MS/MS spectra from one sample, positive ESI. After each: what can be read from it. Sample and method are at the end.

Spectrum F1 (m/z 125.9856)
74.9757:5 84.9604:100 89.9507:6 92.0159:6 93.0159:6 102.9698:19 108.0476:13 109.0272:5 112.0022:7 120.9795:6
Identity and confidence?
Probably not a sample metabolite as such: calcium adduct ion, CaC3H4NO2+. Estimated probability 0.65. It comes off at 0.5 min.

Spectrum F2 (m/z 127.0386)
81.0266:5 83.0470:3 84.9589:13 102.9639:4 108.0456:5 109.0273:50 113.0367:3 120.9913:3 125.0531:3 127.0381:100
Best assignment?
The ion is C6H7O3+. A better scan would help confirm this. Estimated probability 0.90. It comes off at 0.6 min.
Peak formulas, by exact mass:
  127.0381 precursor
  109.0273 C6H5O2+ (loss of H2O)

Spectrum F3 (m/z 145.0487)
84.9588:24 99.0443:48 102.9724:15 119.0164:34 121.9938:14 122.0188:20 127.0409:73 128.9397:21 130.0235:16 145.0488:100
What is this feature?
Tentative composition C6H9O4+. This ion alone may not settle the call. It comes off at 0.7 min.

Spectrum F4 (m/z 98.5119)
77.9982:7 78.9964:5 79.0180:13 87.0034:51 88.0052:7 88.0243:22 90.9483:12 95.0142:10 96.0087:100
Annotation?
Not annotated. It comes off at 1.0 min.

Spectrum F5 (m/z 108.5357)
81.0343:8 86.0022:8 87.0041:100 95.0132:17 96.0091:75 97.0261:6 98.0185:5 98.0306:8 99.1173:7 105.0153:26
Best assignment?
Not annotated. It comes off at 2.4 min.

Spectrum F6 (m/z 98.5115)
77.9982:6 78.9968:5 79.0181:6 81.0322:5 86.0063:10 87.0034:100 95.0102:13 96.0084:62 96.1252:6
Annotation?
No annotation. It comes off at 3.0 min.

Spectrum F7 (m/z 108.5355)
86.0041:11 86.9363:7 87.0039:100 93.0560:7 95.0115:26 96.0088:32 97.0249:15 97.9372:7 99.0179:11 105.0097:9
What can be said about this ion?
Not annotated. It comes off at 3.4 min.

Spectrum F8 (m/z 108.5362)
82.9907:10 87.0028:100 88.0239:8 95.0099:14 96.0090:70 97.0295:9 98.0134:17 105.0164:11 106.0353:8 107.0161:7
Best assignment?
No confident match or formula. It comes off at 3.9 min.

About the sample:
Instrument: maXis 4G
Study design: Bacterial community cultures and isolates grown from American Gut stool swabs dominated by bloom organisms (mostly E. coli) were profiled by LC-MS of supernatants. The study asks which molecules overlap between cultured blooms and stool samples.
Run type: blank
Dataset: AMG Bloom Attack
Tags: bacteria, cultures, bloom
